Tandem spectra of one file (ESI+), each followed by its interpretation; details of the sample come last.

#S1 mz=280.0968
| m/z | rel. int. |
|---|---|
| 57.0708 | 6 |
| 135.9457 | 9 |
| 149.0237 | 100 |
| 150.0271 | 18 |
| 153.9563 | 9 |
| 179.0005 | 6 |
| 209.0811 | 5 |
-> Tentative formulas, best first: C17H14NO3+, score 0.59. The first would be C17H13NO3 as [M+H]+. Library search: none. The spectrum may be mixed. It comes off at 51.8 min. Energy setting: 30.

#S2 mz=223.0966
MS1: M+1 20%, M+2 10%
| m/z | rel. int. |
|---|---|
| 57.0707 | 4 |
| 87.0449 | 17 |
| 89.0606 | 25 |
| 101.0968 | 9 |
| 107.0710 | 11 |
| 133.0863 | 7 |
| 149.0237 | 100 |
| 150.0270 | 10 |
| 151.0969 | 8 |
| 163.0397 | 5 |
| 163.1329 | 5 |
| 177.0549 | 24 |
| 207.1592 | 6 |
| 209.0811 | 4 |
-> Likely Diethyl phthalate, CCOC(=O)c1ccccc1C(=O)OCC (C12H14O4, [M+H]+). Confidence 0.85. It comes off at 51.8 min. Energy setting: 30.
Peaks: 209.0811 = C11H13O4+ loss of CH2 | 177.0549 = C10H9O3+ loss of C2H6O | 163.0397 = C9H7O3+ loss of C3H8O | 149.0237 = C8H5O3+ loss of C4H10O | 107.0710 = C4H11O3+ loss of C8H4O | 89.0606 = C4H9O2+ loss of C8H6O2 | 87.0449 = C4H7O2+ loss of C8H8O2 | 57.0707 = C4H9+ loss of C8H6O4
Chance of each structure for C12H14O4 [M+H]+: Diethyl phthalate, CCOC(=O)c1ccccc1C(=O)OCC, p=85% | not listed, p=15%

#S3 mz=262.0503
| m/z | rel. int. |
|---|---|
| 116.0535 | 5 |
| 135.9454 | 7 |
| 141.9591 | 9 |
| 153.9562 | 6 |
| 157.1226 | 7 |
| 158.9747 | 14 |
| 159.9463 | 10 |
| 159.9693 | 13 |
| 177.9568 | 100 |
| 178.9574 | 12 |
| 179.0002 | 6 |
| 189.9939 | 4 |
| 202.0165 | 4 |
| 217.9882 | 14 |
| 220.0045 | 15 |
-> Probably not a sample metabolite as such: iron adduct ion, FeC9H18O5+. Confidence 0.86. It comes off at 51.8 min. Energy setting: 30.

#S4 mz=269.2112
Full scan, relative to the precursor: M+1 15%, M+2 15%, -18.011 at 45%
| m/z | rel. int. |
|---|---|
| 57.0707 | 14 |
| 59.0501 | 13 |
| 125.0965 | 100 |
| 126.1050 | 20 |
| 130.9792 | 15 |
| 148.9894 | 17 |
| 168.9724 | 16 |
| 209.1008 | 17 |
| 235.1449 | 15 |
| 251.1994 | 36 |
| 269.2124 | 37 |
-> [M+H-H2O]+ of C16H30O4; best candidate, uncertain: 2,2,4-Trimethyl-1,3-pentadienol diisobutyrate, CC(C)C(=O)OCC(C)(C)C(OC(=O)C(C)C)C(C)C. Another ion of the same compound would help confirm this. Confidence 0.55. It comes off at 51.8 min. Energy setting: 30.
Peaks: 269.2124 = C16H29O3+ precursor | 125.0965 = C8H13O+ loss of C8H16O2 | 59.0501 = C3H7O+ | 57.0707 = C4H9+

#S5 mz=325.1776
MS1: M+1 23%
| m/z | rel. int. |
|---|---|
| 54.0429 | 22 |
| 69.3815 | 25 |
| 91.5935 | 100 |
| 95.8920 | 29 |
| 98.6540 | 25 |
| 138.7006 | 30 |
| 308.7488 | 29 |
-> Ion formula C16H30KO4+; adduct and structure open. Another ion of the same compound would help confirm this. Some main peaks are unassigned, so the spectrum may be mixed. It comes off at 51.9 min. Energy setting: 30.

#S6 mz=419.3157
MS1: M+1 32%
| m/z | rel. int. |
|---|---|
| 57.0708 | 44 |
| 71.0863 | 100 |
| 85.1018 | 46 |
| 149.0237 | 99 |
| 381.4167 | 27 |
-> Likely formula C26H42O4 ([M+H]+, ion C26H43O4+). Confidence 0.97. It comes off at 51.9 min. Energy setting: 30.
Peaks: 149.0237 = C8H5O3+ | 85.1018 = C6H13+ | 71.0863 = C5H11+ | 57.0708 = C4H9+
Chance of each structure for C26H42O4 [M+H]+: Diisononyl phthalate, CC(C)CCCCCCOC(=O)c1ccccc1C(=O)OCCCCCCC(C)C, p=30% | Bis(3,5,5-trimethylhexyl) phthalate, CC(CCOC(=O)c1ccccc1C(=O)OCCC(C)CC(C)(C)C)CC(C)(C)C, p=5% | bis(2,4-dimethylheptyl) benzene-1,2-dicarboxylate, CCCC(C)CC(C)COC(=O)c1ccccc1C(=O)OCC(C)CC(C)CCC, p=3% | not listed, p=62%

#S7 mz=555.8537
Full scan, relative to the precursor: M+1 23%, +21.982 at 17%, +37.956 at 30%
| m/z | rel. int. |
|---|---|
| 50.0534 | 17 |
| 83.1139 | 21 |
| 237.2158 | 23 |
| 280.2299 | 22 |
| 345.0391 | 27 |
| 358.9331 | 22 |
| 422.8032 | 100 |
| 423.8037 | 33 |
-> Reads as inorganic or metal-containing ion. A better scan would help confirm this. Confidence 0.78. It comes off at 52.1 min. Energy setting: 30.

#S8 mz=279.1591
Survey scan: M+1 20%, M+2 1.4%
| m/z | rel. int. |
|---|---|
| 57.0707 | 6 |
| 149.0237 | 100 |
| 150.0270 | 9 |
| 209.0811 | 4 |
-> Tentatively Dibutyl phthalate, CCCCOC(=O)c1ccccc1C(=O)OCCCC or a related isomer (C16H22O4, [M+H]+). Likely class: Benzene and substituted derivatives. Confidence 0.55. It comes off at 52.2 min. Energy setting: 30.
Peaks: 209.0811 = C11H13O4+ loss of C5H10 | 149.0237 = C8H5O3+ loss of C8H18O | 57.0707 = C4H9+
Chance of each structure for C16H22O4 [M+H]+: Dibutyl phthalate, CCCCOC(=O)c1ccccc1C(=O)OCCCC, p=55% | Diisobutyl phthalate, CC(C)COC(=O)c1ccccc1C(=O)OCC(C)C, p=11% | not listed, p=34%

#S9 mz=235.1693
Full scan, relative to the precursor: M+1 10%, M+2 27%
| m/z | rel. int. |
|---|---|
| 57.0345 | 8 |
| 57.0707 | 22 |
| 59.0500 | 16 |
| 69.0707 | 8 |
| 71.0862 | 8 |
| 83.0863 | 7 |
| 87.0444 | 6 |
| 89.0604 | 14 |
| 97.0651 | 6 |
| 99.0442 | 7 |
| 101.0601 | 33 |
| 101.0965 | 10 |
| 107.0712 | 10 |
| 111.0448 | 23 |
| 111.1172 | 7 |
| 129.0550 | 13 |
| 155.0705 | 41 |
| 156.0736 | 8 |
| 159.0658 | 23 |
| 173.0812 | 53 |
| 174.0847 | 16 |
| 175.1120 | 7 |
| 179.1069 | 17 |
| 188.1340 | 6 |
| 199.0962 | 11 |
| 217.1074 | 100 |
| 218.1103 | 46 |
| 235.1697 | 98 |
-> Tentative composition C15H23O2+. The call may need more than this one scan. Some main peaks are unassigned, so the spectrum may be mixed. It comes off at 52.2 min. Energy setting: 30.

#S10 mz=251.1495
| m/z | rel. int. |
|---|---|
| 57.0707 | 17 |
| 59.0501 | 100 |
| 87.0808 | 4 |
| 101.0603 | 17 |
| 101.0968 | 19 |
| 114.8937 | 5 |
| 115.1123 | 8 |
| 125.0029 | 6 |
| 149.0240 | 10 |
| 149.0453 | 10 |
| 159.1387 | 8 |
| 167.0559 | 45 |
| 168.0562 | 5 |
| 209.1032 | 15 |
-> No confident formula. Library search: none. The spectrum may be mixed. It comes off at 52.2 min. Energy setting: 30.

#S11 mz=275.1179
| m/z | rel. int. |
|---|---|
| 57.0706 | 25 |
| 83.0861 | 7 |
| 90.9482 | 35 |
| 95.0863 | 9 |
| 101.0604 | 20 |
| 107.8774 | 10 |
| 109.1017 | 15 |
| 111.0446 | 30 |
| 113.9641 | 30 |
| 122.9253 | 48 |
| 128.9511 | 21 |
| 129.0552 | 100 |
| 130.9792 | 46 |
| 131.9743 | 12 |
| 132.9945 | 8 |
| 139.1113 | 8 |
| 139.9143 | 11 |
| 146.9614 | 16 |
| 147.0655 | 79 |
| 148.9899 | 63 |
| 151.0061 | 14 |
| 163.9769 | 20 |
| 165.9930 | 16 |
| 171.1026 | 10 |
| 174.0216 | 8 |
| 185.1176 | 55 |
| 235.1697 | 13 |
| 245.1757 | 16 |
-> Probably not a sample metabolite as such: iron adduct ion, FeC11H25NO3+. Confidence 0.91. It comes off at 52.4 min. Energy setting: 30.

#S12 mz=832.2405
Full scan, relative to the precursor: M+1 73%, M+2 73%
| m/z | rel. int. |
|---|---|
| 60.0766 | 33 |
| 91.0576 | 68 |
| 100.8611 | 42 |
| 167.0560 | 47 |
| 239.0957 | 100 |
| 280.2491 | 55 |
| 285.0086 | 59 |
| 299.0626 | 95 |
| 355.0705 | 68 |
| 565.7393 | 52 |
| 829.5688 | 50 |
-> Reads as siloxane background ion. A better scan would help confirm this. Confidence 0.93. It comes off at 52.5 min. Energy setting: 30.

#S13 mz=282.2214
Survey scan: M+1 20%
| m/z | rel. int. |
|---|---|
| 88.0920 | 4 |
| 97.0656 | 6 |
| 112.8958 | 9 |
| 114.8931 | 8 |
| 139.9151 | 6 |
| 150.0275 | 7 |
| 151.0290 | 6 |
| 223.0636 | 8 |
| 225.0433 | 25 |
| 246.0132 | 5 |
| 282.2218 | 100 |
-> Reads as siloxane background ion. Confidence 0.95. It comes off at 52.6 min. Energy setting: 30.

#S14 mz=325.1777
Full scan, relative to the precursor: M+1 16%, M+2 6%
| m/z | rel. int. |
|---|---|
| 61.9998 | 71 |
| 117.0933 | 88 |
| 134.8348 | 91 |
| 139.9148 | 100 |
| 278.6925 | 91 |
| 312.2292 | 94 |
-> Ion formula C16H30KO4+; adduct and structure open. Another ion of the same compound would help confirm this. Some main peaks are unassigned, so the spectrum may be mixed. It comes off at 52.7 min. Energy setting: 30.

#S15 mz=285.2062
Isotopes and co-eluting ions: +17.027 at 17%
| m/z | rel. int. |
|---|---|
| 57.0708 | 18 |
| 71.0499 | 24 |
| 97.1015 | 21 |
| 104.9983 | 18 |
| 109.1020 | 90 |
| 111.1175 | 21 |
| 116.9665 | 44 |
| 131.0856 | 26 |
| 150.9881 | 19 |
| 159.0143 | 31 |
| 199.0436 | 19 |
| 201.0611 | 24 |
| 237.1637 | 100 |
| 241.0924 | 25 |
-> No confident formula. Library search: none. It comes off at 52.7 min. Energy setting: 30.

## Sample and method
Study organism: Reticulitermes speratus
Mass spectrometer: Q Exactive
Sample metadata: tissue: King food; organism: Reticulitermes speratus; isolate: KF_MT548
